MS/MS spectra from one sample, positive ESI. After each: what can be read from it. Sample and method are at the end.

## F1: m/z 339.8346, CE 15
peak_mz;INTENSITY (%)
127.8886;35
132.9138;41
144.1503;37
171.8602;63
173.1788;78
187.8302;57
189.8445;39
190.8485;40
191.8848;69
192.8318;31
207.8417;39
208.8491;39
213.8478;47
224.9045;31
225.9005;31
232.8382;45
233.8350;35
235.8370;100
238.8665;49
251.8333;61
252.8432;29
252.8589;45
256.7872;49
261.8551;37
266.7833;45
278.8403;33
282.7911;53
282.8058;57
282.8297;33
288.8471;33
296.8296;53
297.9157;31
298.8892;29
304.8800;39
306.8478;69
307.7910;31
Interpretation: Losses from the precursor: HNCO to 296.8296. Formula: undetermined. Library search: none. The spectrum may be mixed. RT = 21.0 min

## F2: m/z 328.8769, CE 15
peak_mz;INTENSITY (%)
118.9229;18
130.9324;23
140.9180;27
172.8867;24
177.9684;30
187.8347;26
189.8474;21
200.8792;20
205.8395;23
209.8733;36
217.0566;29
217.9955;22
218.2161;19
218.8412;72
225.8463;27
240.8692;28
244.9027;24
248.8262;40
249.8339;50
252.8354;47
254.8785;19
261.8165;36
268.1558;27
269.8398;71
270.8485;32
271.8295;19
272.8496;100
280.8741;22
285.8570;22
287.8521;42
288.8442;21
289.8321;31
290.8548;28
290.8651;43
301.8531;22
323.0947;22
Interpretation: Formula: undetermined. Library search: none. The spectrum may be mixed. RT = 20.3 min

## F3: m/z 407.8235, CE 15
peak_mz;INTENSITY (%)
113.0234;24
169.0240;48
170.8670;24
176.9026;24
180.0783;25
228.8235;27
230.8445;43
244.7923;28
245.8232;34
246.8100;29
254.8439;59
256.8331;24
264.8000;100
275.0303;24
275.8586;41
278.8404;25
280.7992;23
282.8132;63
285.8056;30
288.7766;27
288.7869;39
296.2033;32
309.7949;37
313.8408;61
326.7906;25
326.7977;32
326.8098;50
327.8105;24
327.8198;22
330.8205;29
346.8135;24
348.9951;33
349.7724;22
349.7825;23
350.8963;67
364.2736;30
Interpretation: By mass alone: 169.0240 C6H5N2O4+, 113.0234 C5H5O3+. Formula: undetermined. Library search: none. The spectrum may be mixed. RT = 17.8 min

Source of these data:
Instrument: Waters SYNAPT G2-S
